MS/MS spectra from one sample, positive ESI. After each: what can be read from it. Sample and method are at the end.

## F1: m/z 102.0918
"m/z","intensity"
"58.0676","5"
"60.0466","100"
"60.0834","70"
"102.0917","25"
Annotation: Ion formula probably C5H12NO+. Much of the strong signal is not assigned to this ion. Elutes at 552 s.

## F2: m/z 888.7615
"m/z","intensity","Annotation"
"261.2200","2",""
"571.4695","2",""
"573.4852","5","C37H65O4+"
"575.5011","8","C37H67O4+"
"597.4845","11",""
"599.4995","3",""
"758.5654","5",""
"788.6125","11",""
"835.7120","3",""
"853.7220","100","C55H97O6+ (H2O + NH3 lost)"
"867.6979","10",""
"888.7595","42","precursor"
Annotation: Likely formula C55H98O7 ([M+NH4]+, ion C55H102NO7+). (p = 0.97). Elutes at 546 s.

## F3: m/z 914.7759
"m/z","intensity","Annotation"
"575.4984","2",""
"597.4838","10","C39H65O4+"
"599.4991","4","C39H67O4+"
"601.5148","4","C39H69O4+"
"603.5289","3",""
"711.5626","3",""
"734.6395","2",""
"776.6852","5",""
"861.7278","2",""
"868.7252","2",""
"879.7375","100","C57H99O6+ (H2O + NH3 lost)"
"903.7399","14",""
"914.7748","50","precursor"
Annotation: Ion formula probably C57H104NO7+. Elutes at 551 s.

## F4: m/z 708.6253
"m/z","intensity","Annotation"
"59.0629","5",""
"147.1162","3",""
"161.1317","5","C12H17+"
"175.1457","2",""
"243.2102","2",""
"301.2168","3",""
"367.3328","9","C27H43+"
"369.3496","100","C27H45+"
"382.3172","2",""
"383.3281","8","C27H43O+"
"478.3850","11",""
"627.6118","7",""
"645.5570","5","C45H73O2+ (C2H9NO lost)"
"662.5659","5",""
"669.5583","28",""
"690.6107","4",""
"708.6233","54","precursor"
Annotation: Likely formula C47H78O3 ([M+NH4]+, ion C47H82NO3+). (p = 0.82). Elutes at 545 s.

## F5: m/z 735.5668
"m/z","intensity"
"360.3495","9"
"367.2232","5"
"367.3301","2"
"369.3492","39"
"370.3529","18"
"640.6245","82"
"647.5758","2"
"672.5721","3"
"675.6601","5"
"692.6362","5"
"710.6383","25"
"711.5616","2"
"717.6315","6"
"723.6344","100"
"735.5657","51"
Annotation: Composition C49H76NaO3+; not identified further. This ion alone may not settle the call. Much of the strong signal is not assigned to this ion. Elutes at 552 s.

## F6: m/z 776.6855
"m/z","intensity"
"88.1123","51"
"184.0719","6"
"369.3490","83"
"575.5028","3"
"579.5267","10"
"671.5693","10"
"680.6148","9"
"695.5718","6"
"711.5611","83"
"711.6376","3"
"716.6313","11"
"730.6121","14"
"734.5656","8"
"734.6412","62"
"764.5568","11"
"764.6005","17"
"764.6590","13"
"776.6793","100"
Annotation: Precursor loses C3H6 to 734.6412. Low-mass fragments fit 88.1123 C5H14N+. No confident formula. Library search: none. Elutes at 550 s.

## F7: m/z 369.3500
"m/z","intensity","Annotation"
"81.0715","3",""
"119.0842","5","C9H11+"
"121.1030","7",""
"123.1161","5","C9H15+"
"133.1011","11","C10H13+"
"135.1165","20","C10H15+"
"145.1026","8",""
"147.1169","26","C11H15+"
"149.1311","7","C11H17+"
"157.1018","4","C12H13+"
"159.1157","9","C12H15+"
"161.1319","15","C12H17+"
"175.1471","3","C13H19+ (C14H26 lost)"
"215.1801","6","C16H23+ (C11H22 lost)"
"257.2271","5","C19H29+ (C8H16 lost)"
"259.2454","5",""
"367.3329","33",""
"369.3494","100","precursor"
Annotation: Composition C27H45+; not identified further. Likely class: Steroids and steroid derivatives. May be an in-source fragment. (p = 1.00). Elutes at 544 s.

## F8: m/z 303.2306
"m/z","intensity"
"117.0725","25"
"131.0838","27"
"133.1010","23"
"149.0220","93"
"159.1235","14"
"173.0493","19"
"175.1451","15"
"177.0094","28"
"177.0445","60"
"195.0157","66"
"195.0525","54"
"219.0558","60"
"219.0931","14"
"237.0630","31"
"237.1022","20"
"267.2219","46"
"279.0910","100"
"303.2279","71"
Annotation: Low-mass fragments fit 133.1010 C10H13+. No confident formula. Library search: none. Elutes at 554 s.

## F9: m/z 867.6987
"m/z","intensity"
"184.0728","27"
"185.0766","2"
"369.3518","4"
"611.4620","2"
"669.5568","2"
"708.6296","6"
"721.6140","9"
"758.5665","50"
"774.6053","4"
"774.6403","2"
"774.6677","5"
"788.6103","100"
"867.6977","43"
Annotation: Composition C53H96NaO7+; not identified further. This ion alone may not settle the call. Much of the strong signal is not assigned to this ion. Elutes at 546 s.

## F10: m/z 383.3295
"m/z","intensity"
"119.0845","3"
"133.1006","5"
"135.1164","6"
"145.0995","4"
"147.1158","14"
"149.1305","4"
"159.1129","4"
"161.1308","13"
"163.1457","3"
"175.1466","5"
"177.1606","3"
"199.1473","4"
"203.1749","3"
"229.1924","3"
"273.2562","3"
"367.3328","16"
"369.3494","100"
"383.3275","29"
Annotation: Composition C27H43O+; not identified further. A better scan would help confirm this. Much of the strong signal is not assigned to this ion. Elutes at 544 s.

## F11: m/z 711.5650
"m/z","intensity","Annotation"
"303.2324","1",""
"325.2115","2","C20H30NaO2+"
"343.2217","3","C20H32NaO3+"
"367.3341","3",""
"369.3496","30",""
"370.3532","3",""
"622.6432","1",""
"645.5530","6","C43H74NaO2+ (C4H2O lost)"
"663.4503","2",""
"671.5717","10",""
"680.6171","29",""
"693.6317","1",""
"711.5647","100","precursor"
Annotation: A weak lead: CE 20:4;O, C47H76O3, [M+Na]+. A better scan would help confirm this. (p = 0.67). Elutes at 550 s.

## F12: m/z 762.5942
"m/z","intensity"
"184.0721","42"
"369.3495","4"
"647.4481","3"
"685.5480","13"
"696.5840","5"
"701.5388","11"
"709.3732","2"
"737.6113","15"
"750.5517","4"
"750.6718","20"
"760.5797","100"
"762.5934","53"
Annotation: Ion formula probably C42H85NO8P+. Elutes at 548 s.

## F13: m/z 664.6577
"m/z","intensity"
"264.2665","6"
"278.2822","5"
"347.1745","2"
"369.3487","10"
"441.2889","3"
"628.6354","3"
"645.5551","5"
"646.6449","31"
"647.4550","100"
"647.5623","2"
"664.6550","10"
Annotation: Composition C43H86NO3+; not identified further. A better scan would help confirm this. Much of the strong signal is not assigned to this ion. Elutes at 547 s.

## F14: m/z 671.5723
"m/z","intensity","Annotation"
"135.1159","3",""
"147.1158","4","C11H15+"
"149.1308","2",""
"161.1311","4",""
"175.1465","2",""
"243.2087","2",""
"268.2975","2",""
"303.2303","8","C20H31O2+"
"329.2117","2",""
"367.3332","5","C27H43+"
"369.3495","100","C27H45+"
"515.4122","4",""
"604.6316","2",""
"622.6448","10",""
"671.5712","61","precursor"
Annotation: Likely the lipid CE 20:5 (C47H74O2, [M+H]+). (p = 0.74). Elutes at 549 s.

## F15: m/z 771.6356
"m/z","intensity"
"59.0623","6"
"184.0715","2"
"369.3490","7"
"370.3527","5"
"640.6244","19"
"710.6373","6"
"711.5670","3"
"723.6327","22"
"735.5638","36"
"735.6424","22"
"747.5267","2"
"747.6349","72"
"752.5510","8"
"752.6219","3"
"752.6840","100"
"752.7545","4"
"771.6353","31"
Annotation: Ion formula probably C44H88N2O6P+. A better scan would help confirm this. Elutes at 553 s.

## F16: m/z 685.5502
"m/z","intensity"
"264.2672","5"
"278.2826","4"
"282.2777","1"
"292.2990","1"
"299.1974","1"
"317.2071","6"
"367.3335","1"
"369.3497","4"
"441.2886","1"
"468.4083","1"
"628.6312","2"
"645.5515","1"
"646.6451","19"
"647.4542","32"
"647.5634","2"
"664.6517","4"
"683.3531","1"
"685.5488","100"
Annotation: Ion formula probably C45H74NaO3+. A better scan would help confirm this. Elutes at 547 s.

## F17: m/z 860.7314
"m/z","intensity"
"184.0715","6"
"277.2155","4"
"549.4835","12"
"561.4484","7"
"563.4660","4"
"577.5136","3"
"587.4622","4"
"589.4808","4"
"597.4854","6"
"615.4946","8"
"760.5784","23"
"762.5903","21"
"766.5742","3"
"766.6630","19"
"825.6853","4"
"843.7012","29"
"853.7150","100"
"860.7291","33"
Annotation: Composition C53H98NO7+; not identified further. A better scan would help confirm this. Much of the strong signal is not assigned to this ion. Elutes at 548 s.

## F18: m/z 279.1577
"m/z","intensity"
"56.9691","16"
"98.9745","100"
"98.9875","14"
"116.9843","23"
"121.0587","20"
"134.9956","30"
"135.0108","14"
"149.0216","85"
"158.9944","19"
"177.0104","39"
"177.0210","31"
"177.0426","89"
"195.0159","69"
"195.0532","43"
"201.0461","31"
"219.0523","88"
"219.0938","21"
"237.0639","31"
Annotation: Composition C16H23O4+; not identified further. Much of the strong signal is not assigned to this ion. Elutes at 554 s.

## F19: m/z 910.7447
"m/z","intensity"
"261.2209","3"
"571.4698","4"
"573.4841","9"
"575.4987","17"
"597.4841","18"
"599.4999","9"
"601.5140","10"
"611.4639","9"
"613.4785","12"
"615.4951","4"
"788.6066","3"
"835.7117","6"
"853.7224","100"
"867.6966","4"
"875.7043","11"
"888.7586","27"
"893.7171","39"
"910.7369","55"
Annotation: Precursor loses NH3 to 893.7171, H2O + NH3 to 875.7043. No confident formula. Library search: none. Elutes at 546 s.

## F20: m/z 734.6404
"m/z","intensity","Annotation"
"147.1153","3",""
"161.1320","3",""
"175.1469","2",""
"243.2099","2",""
"303.2312","2",""
"367.3324","4",""
"369.3498","100","C27H45+"
"645.5510","2",""
"671.5710","7","C47H75O2+ (C2H9NO lost)"
"680.6122","13","C49H78N+ (3 H2O lost)"
"695.5699","8",""
"711.5639","83",""
"716.6255","8",""
"730.6058","14",""
"734.6398","47","precursor"
Annotation: Likely formula C49H80O3 ([M+NH4]+, ion C49H84NO3+). A better scan would help confirm this. (p = 0.72). Elutes at 550 s.
Chance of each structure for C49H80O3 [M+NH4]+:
CCCCCc1oc(C=CCCCCCCCCC(=O)OC2CCC3(C)C(=CCC4C3CCC3(C)C(C(C)CCCC(C)C)CCC43)C2)c(C)c1C (0.27)
other (0.73)

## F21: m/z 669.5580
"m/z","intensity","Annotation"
"135.1162","4",""
"147.1155","4",""
"161.1296","6",""
"175.1459","3",""
"233.2227","4",""
"243.2101","3",""
"259.2397","3",""
"301.2151","5","C20H29O2+"
"367.3311","9",""
"369.3495","100","C27H45+"
"382.3221","3",""
"383.3294","14","C27H43O+"
"478.3861","20",""
"627.6136","13",""
"644.6308","3",""
"645.5595","3",""
"662.5776","9",""
"669.5585","28","precursor"
Annotation: Likely formula C47H72O2 ([M+H]+, ion C47H73O2+). (p = 0.74). Elutes at 545 s.
Chance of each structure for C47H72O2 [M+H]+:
CC(C=CC1=C(C)CCCC1(C)C)=CC=CC(C)=CC(=O)OC1CCC2(C)C(=CCC3C2CCC2(C)C(C(C)CCCC(C)C)CCC32)C1 (0.25)
CC(C=CC1=C(C)CCCC1(C)C)=CC=CC(C)=CC(=O)OC1CCC2(C)C(=CCC3C4CC(C(C)CCCC(C)C)CC4(C)CCC32)C1 (0.11)
other (0.64)

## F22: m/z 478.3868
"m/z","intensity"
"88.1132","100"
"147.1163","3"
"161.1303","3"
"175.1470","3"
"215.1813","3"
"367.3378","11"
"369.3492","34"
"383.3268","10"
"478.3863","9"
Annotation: Ion formula probably C29H52NO4+. A better scan would help confirm this. Elutes at 544 s.

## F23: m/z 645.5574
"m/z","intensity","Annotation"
"135.1160","4",""
"147.1161","5","C11H15+"
"149.1321","3",""
"161.1312","4","C12H17+"
"175.1478","2",""
"243.2086","2",""
"257.2254","2",""
"277.2148","6","C18H29O2+"
"367.3345","11","C27H43+"
"369.3499","100","C27H45+"
"645.5549","34","precursor"
Annotation: A weak lead: CE 18:4, C45H72O2, [M+H]+. (p = 0.60). Elutes at 546 s.

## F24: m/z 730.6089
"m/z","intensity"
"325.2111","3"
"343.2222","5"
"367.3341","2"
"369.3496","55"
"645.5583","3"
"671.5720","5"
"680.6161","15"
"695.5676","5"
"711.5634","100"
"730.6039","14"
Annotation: Ion formula probably C47H81NNaO3+. This ion alone may not settle the call. Much of the strong signal is not assigned to this ion. Elutes at 550 s.

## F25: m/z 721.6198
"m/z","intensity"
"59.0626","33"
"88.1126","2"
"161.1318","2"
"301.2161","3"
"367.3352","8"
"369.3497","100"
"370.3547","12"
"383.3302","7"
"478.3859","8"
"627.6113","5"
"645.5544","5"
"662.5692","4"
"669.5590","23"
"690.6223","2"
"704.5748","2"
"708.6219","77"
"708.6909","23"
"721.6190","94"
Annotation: Ion formula probably C47H81N2O3+. This ion alone may not settle the call. Elutes at 545 s.

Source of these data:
Species: Homo sapiens
Material: plasma
Project: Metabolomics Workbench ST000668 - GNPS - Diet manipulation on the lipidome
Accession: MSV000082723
